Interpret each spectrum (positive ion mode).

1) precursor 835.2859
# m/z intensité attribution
66.0450 2.0
93.9891 2.1
110.9629 2.5
129.8518 2.2
267.0833 11.4 C11H16NaO6+
429.1375 100.0
430.1384 20.0
Best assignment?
Best ion formula, uncertain: C34H52NaO22+. Another ion of the same compound would help confirm this. (p = 0.73). tR 0.4 min.

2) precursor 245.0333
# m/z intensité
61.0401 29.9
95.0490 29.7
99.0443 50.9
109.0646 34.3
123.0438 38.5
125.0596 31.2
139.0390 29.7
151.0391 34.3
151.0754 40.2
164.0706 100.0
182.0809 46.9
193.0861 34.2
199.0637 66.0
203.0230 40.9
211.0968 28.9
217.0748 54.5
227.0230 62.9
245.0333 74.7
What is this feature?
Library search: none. No confident formula. Mass differences fit H2O to 227.0230, C2H2O to 203.0230. Fragments with one fitting formula: 99.0443 C5H7O2+. tR 0.9 min.

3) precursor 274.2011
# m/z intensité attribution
71.0859 11.8 C5H11+
79.0545 7.8 C6H7+ loss of C8H21NO4
81.0700 26.0 C6H9+ loss of C8H19NO4
93.0699 7.2 C7H9+ loss of C7H19NO4
95.0856 29.2 C7H11+ loss of C7H17NO4
99.0803 10.5 C6H11O+ loss of C8H17NO3
105.0699 14.2 C8H9+ loss of C6H19NO4
107.0855 9.2 C8H11+ loss of C6H17NO4
123.0804 97.9
124.0836 9.5
141.0909 67.7 C8H13O2+ loss of C6H15NO2
151.0753 100.0
152.0785 10.8
169.0859 45.7
187.0966 38.6 C9H15O4+ loss of C5H13N
238.1881 7.2
239.1636 17.5 C14H23O3+ loss of H2O + NH3
257.1736 20.7 C14H25O4+ loss of NH3
Best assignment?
Likely formula C14H24O4 ([M+NH4]+, ion C14H28NO4+). (p = 0.98). tR 3.8 min.

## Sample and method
Organism: Homo sapiens
Mass spectrometer: Q Exactive
This injection: extract: ethanol-water (9:1); time: day 6; material: arm skin swab; method: C18 reverse phase, positive ESI, Q Exactive
